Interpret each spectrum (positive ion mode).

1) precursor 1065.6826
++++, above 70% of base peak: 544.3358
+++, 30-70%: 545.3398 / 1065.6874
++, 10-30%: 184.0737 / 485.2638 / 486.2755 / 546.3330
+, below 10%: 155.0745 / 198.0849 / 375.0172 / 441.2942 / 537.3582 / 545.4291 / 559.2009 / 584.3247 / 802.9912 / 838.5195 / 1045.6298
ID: Tentative composition C52H104N2NaO14P2+. This ion alone may not settle the call. Some main peaks are unassigned, so the spectrum may be mixed. It comes off at 6.8 min.

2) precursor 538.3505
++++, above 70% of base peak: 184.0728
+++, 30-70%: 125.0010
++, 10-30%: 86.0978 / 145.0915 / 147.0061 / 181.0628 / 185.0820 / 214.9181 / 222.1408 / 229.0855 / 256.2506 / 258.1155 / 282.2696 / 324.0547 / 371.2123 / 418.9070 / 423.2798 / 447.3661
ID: Likely formula C26H52NO8P ([M+H]+, ion C26H53NO8P+). It comes off at 7.1 min.
Peaks: 86.0978: C5H12N+; 125.0010: C2H6O4P+; 147.0061: CH8O6P+; 181.0628: C6H14O4P+; 184.0728: C5H15NO4P+; 185.0820: C9H13O4+

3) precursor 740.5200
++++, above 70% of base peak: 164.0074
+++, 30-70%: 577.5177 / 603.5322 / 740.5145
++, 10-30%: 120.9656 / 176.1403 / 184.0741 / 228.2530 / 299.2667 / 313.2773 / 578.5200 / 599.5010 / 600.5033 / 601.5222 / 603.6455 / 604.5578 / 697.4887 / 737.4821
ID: Tentative composition C39H76NNaO8P+. It comes off at 8.8 min.
Peaks: 164.0074: C2H8NNaO4P+; 176.1403: C10H19NNa+; 599.5010: C37H68NaO4+ loss of C2H8NO4P; 603.5322: C37H72NaO4+ loss of C2H4NO4P; 740.5145: C39H76NNaO8P+ precursor

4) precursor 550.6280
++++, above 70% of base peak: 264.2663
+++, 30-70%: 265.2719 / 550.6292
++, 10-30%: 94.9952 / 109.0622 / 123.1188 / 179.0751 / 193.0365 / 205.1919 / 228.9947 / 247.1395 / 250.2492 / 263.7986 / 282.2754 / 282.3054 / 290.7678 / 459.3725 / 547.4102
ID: Tentative composition C38H80N+. Some main peaks are unassigned, so the spectrum may be mixed. It comes off at 9.7 min.

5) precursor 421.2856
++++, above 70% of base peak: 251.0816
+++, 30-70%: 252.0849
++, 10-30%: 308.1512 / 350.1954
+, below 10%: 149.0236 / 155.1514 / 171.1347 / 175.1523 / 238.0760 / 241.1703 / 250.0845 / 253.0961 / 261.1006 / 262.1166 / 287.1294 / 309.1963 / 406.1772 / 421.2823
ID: Likely formula C27H36N2O2 ([M+H]+, ion C27H37N2O2+). Class: Anthracenes. It comes off at 10.3 min.
Structure candidates for C27H36N2O2 [M+H]+, most likely first: CCCCC(CC)CNc1ccc(NCCC(C)C)c2c1C(=O)c1ccccc1C2=O, p=20%; 1-(2-ethylhexylamino)-4-(pentylamino)anthracene-9,10-dione, CCCCCNc1ccc(NCC(CC)CCCC)c2c1C(=O)c1ccccc1C2=O, p=20%; other, p=60%
Peaks: 241.1703: C16H21N2+ loss of C11H16O2; 250.0845: C16H12NO2+ loss of C11H25N; 251.0816: C15H11N2O2+ loss of C12H26; 253.0961: C15H13N2O2+ loss of C12H24; 309.1963: C20H25N2O+ loss of C7H12O; 421.2823: C27H37N2O2+ precursor

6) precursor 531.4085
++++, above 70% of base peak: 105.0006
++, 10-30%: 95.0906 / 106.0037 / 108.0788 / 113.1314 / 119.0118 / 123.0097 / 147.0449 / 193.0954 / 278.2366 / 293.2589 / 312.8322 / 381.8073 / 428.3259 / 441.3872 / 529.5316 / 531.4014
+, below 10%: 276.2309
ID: [M+H]+ of C30H58O5S; a weak lead is Didodecyl 3,3'-sulphinylbispropionate, CCCCCCCCCCCCOC(=O)CC[S+]([O-])CCC(=O)OCCCCCCCCCCCC or something close to it. It comes off at 10.9 min.

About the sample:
Organism listed for the study: Homo sapiens
Acquired on: maXis
Preparation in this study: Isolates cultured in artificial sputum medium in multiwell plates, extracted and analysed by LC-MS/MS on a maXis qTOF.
Material: culture
Medium: artificial sputum medium
Data set: CF Strains ASM Media
Keywords: Cystic Fibrosis, isolates, pathogen
Repository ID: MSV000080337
